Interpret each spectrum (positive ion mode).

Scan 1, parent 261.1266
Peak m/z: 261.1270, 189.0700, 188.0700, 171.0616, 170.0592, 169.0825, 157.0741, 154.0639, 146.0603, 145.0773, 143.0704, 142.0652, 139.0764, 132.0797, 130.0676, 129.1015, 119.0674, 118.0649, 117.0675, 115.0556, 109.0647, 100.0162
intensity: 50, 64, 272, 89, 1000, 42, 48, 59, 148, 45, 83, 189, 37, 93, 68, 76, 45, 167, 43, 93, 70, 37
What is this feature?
Ion formula probably C11H21N2O3S+. The call may need more than this one scan. Much of the strong signal is not assigned to this ion. Observed at 2.0 min.

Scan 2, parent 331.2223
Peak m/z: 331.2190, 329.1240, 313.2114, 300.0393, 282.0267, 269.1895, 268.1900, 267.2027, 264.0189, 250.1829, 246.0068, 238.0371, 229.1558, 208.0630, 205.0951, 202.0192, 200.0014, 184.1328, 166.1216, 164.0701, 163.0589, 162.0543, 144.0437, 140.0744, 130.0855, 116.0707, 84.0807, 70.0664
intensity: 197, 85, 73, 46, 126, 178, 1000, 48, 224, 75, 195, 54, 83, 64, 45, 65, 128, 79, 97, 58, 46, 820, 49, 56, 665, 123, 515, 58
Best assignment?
Small ions: 116.0707 C5H10NO2+, 84.0807 C5H10N+. Commonly read as 84.0807 (lysine or pipecolate immonium), though other structures fit. Observed at 2.4 min.

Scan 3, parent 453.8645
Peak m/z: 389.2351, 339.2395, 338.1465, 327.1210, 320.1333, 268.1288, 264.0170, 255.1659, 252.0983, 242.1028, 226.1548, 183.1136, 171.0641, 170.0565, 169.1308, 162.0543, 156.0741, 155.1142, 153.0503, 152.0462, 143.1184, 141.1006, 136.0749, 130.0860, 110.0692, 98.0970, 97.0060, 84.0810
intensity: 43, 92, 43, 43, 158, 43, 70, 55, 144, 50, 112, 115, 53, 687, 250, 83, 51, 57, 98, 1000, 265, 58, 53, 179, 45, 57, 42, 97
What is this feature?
Small ions: 143.1184 C7H15N2O+, 98.0970 C6H12N+, 84.0810 C5H10N+. Observed at 2.4 min.

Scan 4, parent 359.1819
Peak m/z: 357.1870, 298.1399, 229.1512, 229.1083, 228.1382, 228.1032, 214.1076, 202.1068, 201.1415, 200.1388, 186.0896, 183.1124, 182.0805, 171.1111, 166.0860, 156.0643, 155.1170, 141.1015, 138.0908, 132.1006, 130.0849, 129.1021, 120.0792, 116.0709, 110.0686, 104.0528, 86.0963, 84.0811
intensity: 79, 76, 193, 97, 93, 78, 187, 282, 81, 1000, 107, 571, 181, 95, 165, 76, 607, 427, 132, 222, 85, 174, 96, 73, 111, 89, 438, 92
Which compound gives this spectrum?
Small ions: 116.0709 C5H10NO2+, 86.0963 C5H12N+, 84.0811 C5H10N+. Commonly read as 86.0963 (leucine or isoleucine immonium), though other structures fit. Ranked ion formulas (unconfirmed): C16H27N2O7+ 0.34. Observed at 3.1 min.

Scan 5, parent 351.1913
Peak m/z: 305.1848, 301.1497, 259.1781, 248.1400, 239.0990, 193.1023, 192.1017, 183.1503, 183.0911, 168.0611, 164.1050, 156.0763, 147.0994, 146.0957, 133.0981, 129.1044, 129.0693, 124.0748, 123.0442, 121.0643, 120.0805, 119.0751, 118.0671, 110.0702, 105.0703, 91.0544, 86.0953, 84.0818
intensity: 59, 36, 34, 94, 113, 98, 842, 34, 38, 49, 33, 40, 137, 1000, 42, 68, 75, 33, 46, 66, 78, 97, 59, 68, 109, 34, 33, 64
ann: C17H25N2O3+, -, -, -, -, -, C11H14NO2+, -, -, -, -, -, -, C10H12N+, C5H13N2O2+, -, C10H9+, -, C7H7O2+, C8H9O+, C8H10N+, -, -, -, C8H9+, -, -, C5H10N+
Identity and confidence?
Likely formula C18H26N2O5 ([M+H]+, ion C18H27N2O5+). Class: Carboxylic acids and derivatives. Confidence 0.89. Observed at 3.3 min.
Ranked candidates for C18H26N2O5 [M+H]+: CC(C)CC(NC(=O)C(C)NC(Cc1ccccc1)C(=O)O)C(=O)O (in silico) (7%); CCC(C)C(NC(=O)C(C)NC(Cc1ccccc1)C(=O)O)C(=O)O (in silico) (6%); not listed (87%)

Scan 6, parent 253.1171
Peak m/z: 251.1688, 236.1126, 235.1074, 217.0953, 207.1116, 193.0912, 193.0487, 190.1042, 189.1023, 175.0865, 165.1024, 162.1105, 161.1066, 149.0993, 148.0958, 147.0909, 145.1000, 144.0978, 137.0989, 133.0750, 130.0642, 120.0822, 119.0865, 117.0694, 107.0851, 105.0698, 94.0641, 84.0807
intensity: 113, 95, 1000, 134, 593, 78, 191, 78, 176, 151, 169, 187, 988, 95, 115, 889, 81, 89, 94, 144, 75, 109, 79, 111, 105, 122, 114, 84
ann: -, -, C12H15N2O3+, C12H13N2O2+, C11H15N2O2+, -, C10H9O4+, -, C11H13N2O+, C10H11N2O+, C9H13N2O+, -, C10H13N2+, -, -, C9H11N2+, C11H13+, -, -, C8H9N2+, C9H8N+, -, C9H11+, C9H9+, C8H11+, C8H9+, C6H8N+, C5H10N+
Best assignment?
Tentatively 3-ethyl-2,5-pyrazinedipropanoic acid, CCc1nc(CCC(=O)O)cnc1CCC(=O)O or a related isomer (C12H16N2O4, [M+H]+). Class: Diazines. Confidence 0.52. Observed at 3.3 min.
Ranked candidates for C12H16N2O4 [M+H]+: 3-ethyl-2,5-pyrazinedipropanoic acid, CCc1nc(CCC(=O)O)cnc1CCC(=O)O (43%); Cc1nc(CCC(=O)O)c(C)nc1CCC(=O)O (11%); O=C(O)CCCc1cnc(CCCC(=O)O)cn1 (in silico) (3%); not listed (43%)

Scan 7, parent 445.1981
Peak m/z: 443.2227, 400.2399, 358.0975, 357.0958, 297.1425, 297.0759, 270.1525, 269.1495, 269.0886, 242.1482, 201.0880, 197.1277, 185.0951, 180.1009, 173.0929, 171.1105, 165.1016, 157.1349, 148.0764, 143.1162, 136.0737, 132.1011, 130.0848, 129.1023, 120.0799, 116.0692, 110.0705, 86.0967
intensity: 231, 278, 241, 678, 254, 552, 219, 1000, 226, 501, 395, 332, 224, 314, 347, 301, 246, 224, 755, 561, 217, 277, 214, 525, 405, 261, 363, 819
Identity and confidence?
Small ions: 116.0692 C5H10NO2+, 86.0967 C5H12N+. Commonly read as 86.0967 (leucine or isoleucine immonium), though other structures fit. Observed at 3.3 min.

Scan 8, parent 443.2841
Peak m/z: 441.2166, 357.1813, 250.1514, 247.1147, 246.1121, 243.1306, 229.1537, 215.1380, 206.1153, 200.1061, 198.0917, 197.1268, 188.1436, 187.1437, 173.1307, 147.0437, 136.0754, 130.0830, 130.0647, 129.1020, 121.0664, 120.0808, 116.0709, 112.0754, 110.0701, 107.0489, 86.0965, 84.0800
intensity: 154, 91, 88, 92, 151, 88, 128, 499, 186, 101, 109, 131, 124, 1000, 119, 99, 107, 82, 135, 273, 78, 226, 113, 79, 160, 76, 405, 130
ann: -, -, -, -, -, C6H19N4O6+, C11H21N2O3+, C10H19N2O3+, -, C13H14NO+, C13H12NO+, C10H17N2O2+, C13H18N+, C9H19N2O2+, -, C9H7O2+, C8H10NO+, -, C9H8N+, C6H13N2O+, -, C8H10N+, C5H10NO2+, C6H10NO+, C5H8N3+, C7H7O+, C5H12N+, C5H10N+
What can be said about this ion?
Ion formula probably C21H39N4O6+. Confidence 0.69. Observed at 3.4 min.

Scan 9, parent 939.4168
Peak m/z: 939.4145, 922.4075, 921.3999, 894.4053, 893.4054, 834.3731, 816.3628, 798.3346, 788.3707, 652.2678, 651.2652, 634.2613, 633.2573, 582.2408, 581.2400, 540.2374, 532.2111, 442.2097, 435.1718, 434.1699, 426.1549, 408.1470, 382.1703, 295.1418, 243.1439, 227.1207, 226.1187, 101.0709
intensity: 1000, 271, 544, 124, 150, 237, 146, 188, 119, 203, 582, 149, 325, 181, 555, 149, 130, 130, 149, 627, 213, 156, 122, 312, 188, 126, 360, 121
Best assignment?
Neutral losses: H2O to 921.3999, CH2O2 to 893.4054. Small ions: 101.0709 C4H9N2O+. Observed at 3.8 min.

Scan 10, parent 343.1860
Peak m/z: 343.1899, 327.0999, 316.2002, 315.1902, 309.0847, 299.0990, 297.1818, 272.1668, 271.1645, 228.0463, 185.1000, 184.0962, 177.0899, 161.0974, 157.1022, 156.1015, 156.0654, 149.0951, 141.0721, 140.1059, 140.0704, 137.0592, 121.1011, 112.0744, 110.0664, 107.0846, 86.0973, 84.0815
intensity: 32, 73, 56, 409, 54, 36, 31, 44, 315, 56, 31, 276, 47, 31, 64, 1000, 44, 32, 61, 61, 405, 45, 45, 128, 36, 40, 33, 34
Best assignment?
Neutral losses: CO to 315.1902. Ranked ion formulas (unconfirmed): C16H27N2O6+ 0.81. If right, neutral C16H26N2O6, [M+H]+. Under C16H27N2O6+: fragments: 315.1902 C15H27N2O5+, 271.1645 C13H23N2O4+, 184.0962 C9H14NO3+, 177.0899 C11H13O2+, 156.1015 C8H14NO2+, 156.0654 C7H10NO3+, 140.1059 C8H14NO+, 140.0704 C7H10NO2+, 137.0592 C8H9O2+, 121.1011 C9H13+, 112.0744 C6H10NO+, 107.0846 C8H11+. Observed at 3.9 min.

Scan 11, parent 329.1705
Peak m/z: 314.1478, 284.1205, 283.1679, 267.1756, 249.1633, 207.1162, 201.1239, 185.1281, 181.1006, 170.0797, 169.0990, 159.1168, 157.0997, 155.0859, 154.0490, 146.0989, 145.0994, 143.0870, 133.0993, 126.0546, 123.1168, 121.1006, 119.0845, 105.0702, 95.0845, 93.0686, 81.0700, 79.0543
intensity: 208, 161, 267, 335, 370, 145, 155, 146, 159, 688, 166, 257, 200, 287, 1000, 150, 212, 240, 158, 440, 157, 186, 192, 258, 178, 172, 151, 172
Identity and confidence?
Ranked ion formulas (unconfirmed): C15H25N2O6+ 0.82. If right, neutral C15H24N2O6, [M+H]+. Under C15H25N2O6+: main product ions: 201.1239 C9H17N2O3+, 185.1281 C9H17N2O2+, 181.1006 C14H13+, 170.0797 C8H12NO3+, 159.1168 C12H15+, 157.0997 C12H13+, 155.0859 C12H11+, 154.0490 C7H8NO3+, 126.0546 C6H8NO2+, 123.1168 C9H15+, 121.1006 C9H13+, 119.0845 C9H11+, 105.0702 C8H9+, 95.0845 C7H11+, 93.0686 C7H9+, 81.0700 C6H9+, 79.0543 C6H7+. Observed at 3.9 min.

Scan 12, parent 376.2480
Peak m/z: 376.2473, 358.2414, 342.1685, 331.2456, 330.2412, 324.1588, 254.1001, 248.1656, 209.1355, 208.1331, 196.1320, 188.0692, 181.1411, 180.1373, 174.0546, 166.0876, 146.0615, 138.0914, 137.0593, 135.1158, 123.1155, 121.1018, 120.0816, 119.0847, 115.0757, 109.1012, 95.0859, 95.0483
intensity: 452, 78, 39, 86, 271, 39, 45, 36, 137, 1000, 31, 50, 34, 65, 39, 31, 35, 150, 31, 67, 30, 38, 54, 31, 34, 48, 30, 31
ann: precursor, -, -, -, C21H32NO2+, -, -, -, -, C12H18NO2+, -, C11H10NO2+, -, C11H18NO+, -, -, -, C8H12NO+, -, C10H15+, -, -, C8H10N+, -, -, C8H13+, -, -
Best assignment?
Likely formula C22H33NO4 ([M+H]+, ion C22H34NO4+). Confidence 0.88. Observed at 4.0 min.
Ranked candidates for C22H33NO4 [M+H]+: CC1(C(=O)O)CCCC2(C)C1CCC1(C)C3=C(CCC12)CN(CCO)C3=O (in silico) (12%); CC1(C(=O)O)CCCC2(C)C1CCC1(C)C3=C(CCC12)C(=O)N(CCO)C3 (in silico) (3%); not listed (85%)

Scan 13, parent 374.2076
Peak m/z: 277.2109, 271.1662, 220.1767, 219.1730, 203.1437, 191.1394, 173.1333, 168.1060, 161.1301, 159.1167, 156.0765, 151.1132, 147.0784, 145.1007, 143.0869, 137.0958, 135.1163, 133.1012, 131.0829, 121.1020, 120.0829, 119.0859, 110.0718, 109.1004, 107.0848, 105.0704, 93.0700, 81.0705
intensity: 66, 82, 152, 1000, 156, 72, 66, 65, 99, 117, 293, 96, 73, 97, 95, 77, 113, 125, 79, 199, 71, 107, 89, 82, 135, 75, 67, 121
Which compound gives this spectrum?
Small ions: 173.1333 C13H17+, 159.1167 C12H15+, 145.1007 C11H13+, 135.1163 C10H15+, 133.1012 C10H13+, 121.1020 C9H13+, 119.0859 C9H11+, 105.0704 C8H9+, 93.0700 C7H9+, 81.0705 C6H9+. Ranked ion formulas (unconfirmed): C20H28N3O4+ 0.31. Observed at 4.2 min.

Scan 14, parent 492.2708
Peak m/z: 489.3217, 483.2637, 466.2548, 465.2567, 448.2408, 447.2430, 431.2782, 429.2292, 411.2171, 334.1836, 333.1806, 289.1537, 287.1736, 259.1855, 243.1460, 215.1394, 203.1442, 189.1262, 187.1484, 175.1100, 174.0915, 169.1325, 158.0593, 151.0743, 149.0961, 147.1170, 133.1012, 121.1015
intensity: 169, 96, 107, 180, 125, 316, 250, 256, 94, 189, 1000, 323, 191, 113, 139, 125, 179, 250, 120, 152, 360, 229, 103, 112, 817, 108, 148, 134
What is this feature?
Neutral losses: HCN to 465.2567. Small ions: 147.1170 C11H15+, 133.1012 C10H13+, 121.1015 C9H13+. Observed at 5.1 min.

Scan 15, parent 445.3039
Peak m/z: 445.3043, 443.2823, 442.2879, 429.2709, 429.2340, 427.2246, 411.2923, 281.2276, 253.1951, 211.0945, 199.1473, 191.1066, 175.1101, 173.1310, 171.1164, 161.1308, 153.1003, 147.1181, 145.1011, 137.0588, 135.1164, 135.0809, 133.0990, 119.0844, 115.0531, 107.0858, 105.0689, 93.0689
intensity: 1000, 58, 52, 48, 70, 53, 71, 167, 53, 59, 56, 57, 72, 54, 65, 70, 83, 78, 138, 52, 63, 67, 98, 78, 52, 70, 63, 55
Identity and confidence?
Small ions: 171.1164 C13H15+, 145.1011 C11H13+, 135.1164 C10H15+, 135.0809 C9H11O+, 107.0858 C8H11+. Observed at 5.3 min.

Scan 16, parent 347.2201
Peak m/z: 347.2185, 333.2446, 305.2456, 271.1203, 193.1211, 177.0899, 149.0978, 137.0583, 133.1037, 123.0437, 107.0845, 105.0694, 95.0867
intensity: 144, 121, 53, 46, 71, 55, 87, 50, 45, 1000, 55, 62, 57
ann: precursor, -, -, -, -, C11H13O2+, -, -, -, C7H7O2+, C8H11+, C8H9+, -
What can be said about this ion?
Ion formula probably C19H32NaO4+. Another ion of the same compound would help confirm this. Confidence 0.68. Observed at 6.6 min.

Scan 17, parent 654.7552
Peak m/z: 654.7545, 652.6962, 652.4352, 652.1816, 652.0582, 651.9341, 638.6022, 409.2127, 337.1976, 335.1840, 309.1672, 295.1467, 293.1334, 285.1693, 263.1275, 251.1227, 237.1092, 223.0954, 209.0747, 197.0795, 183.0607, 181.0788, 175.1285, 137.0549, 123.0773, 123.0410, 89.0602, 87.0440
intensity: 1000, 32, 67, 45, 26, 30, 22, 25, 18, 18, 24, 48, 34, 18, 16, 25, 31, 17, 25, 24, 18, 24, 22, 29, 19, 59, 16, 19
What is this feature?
Small ions: 89.0602 C4H9O2+, 87.0440 C4H7O2+. Commonly read as 89.0602 (polyethylene glycol unit), though other structures fit. Observed at 8.6 min.

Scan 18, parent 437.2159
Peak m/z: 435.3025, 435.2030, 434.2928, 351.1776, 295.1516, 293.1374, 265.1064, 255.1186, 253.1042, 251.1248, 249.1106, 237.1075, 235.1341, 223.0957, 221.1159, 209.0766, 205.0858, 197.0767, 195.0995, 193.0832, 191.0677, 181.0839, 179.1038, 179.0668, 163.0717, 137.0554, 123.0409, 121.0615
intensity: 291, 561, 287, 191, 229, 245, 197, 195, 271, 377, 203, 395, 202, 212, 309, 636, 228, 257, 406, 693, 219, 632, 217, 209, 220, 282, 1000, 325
ann: -, -, -, -, -, -, C14H17O5+, C11H20NaO5+, C11H18NaO5+, C12H20NaO4+, -, C11H18NaO4+, C14H19O3+, C12H15O4+, -, C9H14NaO4+, C12H13O3+, C8H14NaO4+, C9H16NaO3+, C9H14NaO3+, C9H12NaO3+, C8H14NaO3+, C9H16NaO2+, C8H12NaO3+, C8H12NaO2+, -, C5H8NaO2+, C6H10NaO+
Identity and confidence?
Likely formula C21H34O8 ([M+Na]+, ion C21H34NaO8+). This scan alone may not settle the call. Confidence 0.83. Observed at 12.0 min.

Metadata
Organism or sample type: Mus musculus
Instrument: maXis
Preparation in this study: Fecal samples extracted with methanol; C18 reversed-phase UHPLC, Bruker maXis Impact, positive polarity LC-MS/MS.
Sample metadata: extract: methanol; material: feces; method: C18 RP-UHPLC, positive mode, maXis Impact
Project: SEED Mouse Fecal
MassIVE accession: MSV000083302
